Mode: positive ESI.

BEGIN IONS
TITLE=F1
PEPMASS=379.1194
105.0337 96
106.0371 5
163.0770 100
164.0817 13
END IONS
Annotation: Likely formula C20H20O6 ([M+Na]+, ion C20H20NaO6+). Class: Benzene and substituted derivatives. This scan alone may not settle the call. Elutes at 6.6 min.
Assigned peaks: m/z 163.0770 C10H11O2+; m/z 105.0337 C7H5O+

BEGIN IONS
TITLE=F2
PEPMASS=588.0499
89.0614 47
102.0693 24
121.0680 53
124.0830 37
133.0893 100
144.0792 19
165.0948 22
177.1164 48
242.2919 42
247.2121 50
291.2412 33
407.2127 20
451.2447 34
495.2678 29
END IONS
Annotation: Fragments with one fitting formula: 89.0614 C4H9O2+. No formula scored well. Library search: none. Elutes at 6.9 min.

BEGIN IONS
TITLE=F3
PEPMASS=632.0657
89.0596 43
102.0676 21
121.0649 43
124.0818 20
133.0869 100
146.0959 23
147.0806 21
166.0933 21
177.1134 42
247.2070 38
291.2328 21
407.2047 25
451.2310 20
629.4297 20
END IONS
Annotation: Fragments with one fitting formula: 89.0596 C4H9O2+. No formula scored well. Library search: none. Elutes at 6.8 min.

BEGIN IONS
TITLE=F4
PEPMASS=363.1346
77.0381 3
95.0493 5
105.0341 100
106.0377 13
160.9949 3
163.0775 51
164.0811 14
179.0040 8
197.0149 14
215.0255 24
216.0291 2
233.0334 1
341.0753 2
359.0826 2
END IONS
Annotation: Best ion formula, uncertain: C14H29KO6P+. This ion alone may not settle the call. Elutes at 6.6 min.
Assigned peaks: m/z 215.0255 C7H13KO3P+; m/z 163.0775 C10H11O2+; m/z 105.0341 C7H5O+; m/z 95.0493 C6H7O+

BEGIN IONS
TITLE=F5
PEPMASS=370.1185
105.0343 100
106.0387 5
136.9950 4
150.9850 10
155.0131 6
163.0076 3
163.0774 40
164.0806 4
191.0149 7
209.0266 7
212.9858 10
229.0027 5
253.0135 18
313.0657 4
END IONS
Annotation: No formula scored well. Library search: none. Elutes at 6.6 min.

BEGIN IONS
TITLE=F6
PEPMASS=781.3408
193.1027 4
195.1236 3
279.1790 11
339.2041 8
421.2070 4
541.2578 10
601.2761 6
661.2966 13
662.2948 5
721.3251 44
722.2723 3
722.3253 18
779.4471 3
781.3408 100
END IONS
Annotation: Precursor loses C2H4O2 to 721.3251, C6H12O6 to 601.2761. No formula scored well. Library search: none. Elutes at 5.7 min.

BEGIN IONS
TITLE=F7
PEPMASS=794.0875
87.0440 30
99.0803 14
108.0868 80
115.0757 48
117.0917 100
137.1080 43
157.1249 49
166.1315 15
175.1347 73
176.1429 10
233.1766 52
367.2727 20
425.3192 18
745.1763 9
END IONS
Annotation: Fragments with one fitting formula: 87.0440 C4H7O2+. No formula scored well. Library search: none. Elutes at 9.7 min.

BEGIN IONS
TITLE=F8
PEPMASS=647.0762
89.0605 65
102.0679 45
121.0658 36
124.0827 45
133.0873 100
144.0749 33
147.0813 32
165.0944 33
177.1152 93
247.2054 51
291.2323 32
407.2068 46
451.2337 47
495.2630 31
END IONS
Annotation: Fragments with one fitting formula: 89.0605 C4H9O2+. No formula scored well. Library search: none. Elutes at 6.9 min.

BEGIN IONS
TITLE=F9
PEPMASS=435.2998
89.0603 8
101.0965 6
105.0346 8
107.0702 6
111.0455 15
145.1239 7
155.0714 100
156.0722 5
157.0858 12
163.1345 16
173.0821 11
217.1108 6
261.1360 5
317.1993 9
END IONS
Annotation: Best ion formula, uncertain: C22H43O8+. This ion alone may not settle the call. Elutes at 6.6 min.
Assigned peaks: m/z 317.1993 C16H29O6+; m/z 261.1360 C12H21O6+; m/z 173.0821 C8H13O4+; m/z 163.1345 C8H19O3+; m/z 157.0858 C8H13O3+; m/z 155.0714 C8H11O3+; m/z 145.1239 C8H17O2+; m/z 111.0455 C6H7O2+; m/z 107.0702 C4H11O3+; m/z 105.0346 C7H5O+; m/z 101.0965 C6H13O+; m/z 89.0603 C4H9O2+

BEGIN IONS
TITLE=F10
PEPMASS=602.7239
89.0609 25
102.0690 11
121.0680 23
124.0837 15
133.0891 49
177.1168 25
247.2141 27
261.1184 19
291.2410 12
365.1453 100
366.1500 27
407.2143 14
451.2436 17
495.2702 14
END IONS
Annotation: Fragments with one fitting formula: 89.0609 C4H9O2+. No formula scored well. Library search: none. Elutes at 6.9 min.

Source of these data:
Organism: Homo sapiens
Instrument: maXis
Study design: Untargeted metabolomics of late preterm infants sampled at three body sites: skin, oral cavity and stool. The design compares the metabolite profiles of the body sites, with solvent and swab blanks and standard mixes as controls.
Preparation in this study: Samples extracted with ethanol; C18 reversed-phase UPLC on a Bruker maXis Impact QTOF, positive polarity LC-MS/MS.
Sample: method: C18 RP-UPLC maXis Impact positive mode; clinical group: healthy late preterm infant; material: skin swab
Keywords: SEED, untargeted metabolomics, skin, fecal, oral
